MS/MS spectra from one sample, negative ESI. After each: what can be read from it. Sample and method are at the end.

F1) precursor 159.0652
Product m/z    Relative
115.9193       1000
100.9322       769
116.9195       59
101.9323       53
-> Reads as inorganic or metal-containing ion. (p = 0.80) The spectrum may be mixed. Retention 12.1 min. Collision energy 21.5.

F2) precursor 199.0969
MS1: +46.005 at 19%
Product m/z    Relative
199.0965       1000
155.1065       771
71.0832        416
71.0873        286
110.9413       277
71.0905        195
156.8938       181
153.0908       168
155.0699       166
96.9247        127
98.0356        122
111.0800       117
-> Neutral losses: CO2 to 155.1065, CH2O2 to 153.0908. Retention 12.1 min. Collision energy 21.5.

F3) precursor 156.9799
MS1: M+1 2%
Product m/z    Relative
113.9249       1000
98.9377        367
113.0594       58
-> Reads as inorganic or metal-containing ion. (p = 0.80). Retention 12.1 min. Collision energy 21.5.

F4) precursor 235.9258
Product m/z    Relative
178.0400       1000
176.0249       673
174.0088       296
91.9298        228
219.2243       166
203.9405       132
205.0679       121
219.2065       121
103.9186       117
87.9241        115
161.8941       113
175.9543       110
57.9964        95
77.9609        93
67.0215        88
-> Reads as inorganic or metal-containing ion. A better scan would help confirm this. (p = 0.78) The spectrum may be mixed. Retention 12.2 min. Collision energy 21.5.

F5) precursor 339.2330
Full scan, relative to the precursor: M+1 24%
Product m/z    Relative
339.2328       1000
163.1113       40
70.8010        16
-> The ion is C23H31O2-. A better scan would help confirm this. Retention 12.2 min. Collision energy 21.5.

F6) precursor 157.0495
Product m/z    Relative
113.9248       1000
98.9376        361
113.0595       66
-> Reads as inorganic or metal-containing ion. (p = 0.80) The spectrum may be mixed. Retention 12.2 min. Collision energy 21.5.

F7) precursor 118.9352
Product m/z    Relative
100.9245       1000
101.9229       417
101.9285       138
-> Reads as inorganic or metal-containing ion. (p = 0.80) The spectrum may be mixed. Retention 12.2 min. Collision energy 21.5.

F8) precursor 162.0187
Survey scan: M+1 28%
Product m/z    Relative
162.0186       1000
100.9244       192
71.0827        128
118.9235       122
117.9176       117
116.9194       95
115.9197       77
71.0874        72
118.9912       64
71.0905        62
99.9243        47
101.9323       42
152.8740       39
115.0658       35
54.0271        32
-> Reads as inorganic or metal-containing ion. (p = 0.80). Retention 12.2 min. Collision energy 21.5.

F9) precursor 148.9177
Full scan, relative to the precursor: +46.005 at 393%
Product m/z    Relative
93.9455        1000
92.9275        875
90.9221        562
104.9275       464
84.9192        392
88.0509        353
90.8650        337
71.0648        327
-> Reads as inorganic or metal-containing ion. (p = 0.65). Retention 12.2 min. Collision energy 21.5.

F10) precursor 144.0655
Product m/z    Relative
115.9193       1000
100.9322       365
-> Reads as inorganic or metal-containing ion. (p = 0.80). Retention 12.2 min. Collision energy 21.5.

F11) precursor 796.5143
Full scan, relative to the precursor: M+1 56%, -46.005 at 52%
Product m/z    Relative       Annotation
279.2328       1000           C18H31O2-
796.5139       524            C43H75NO10P- (precursor)
253.2171       60             C16H29O2-
112.9842       48
277.2166       48             C18H29O2-
-> Ion formula probably C43H75NO10P-. This ion alone may not settle the call. (p = 0.78). Retention 12.2 min. Collision energy 21.5.

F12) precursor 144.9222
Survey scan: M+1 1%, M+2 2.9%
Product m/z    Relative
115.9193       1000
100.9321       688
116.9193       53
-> Reads as inorganic or metal-containing ion. (p = 0.80). Retention 12.2 min. Collision energy 21.5.

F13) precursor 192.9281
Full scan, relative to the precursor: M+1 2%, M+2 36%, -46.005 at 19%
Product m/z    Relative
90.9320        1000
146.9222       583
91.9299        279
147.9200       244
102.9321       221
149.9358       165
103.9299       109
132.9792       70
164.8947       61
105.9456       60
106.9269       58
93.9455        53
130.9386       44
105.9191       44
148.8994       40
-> Reads as inorganic or metal-containing ion. (p = 0.80). Retention 12.2 min. Collision energy 21.5.

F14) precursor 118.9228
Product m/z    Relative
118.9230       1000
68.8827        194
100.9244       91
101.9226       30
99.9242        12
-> Reads as inorganic or metal-containing ion. A better scan would help confirm this. (p = 0.78) The spectrum may be mixed. Retention 12.2 min. Collision energy 21.5.

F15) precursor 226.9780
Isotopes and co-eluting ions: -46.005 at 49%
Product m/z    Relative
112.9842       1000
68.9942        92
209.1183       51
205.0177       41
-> Reads as inorganic or metal-containing ion. A better scan would help confirm this. (p = 0.78). Retention 12.2 min. Collision energy 21.5.

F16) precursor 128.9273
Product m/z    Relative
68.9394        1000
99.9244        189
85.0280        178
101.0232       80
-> Reads as inorganic or metal-containing ion. (p = 0.80) The spectrum may be mixed. Retention 12.2 min. Collision energy 21.5.

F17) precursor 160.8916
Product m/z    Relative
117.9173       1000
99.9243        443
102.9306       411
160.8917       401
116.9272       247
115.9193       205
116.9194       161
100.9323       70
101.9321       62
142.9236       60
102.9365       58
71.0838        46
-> Reads as inorganic or metal-containing ion. (p = 0.80) The spectrum may be mixed. Retention 12.2 min. Collision energy 21.5.

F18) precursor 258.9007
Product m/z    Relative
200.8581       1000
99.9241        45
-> Reads as inorganic or metal-containing ion. A better scan would help confirm this. (p = 0.78). Retention 12.3 min. Collision energy 21.5.

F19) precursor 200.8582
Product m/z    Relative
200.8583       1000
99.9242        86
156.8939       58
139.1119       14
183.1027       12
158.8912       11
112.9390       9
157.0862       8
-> Reads as inorganic or metal-containing ion. (p = 0.80). Retention 12.3 min. Collision energy 21.5.

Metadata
Species: Solanum lycopersicum
MS platform: Thermo Q Exactive Plus Orbitrap
Run details: method: C30 reversed phase, negative mode; strain: Moneymaker; treatment: control (no waterlogging); extract: isopropanol/chloroform/methanol lipid extraction; material: roots
Data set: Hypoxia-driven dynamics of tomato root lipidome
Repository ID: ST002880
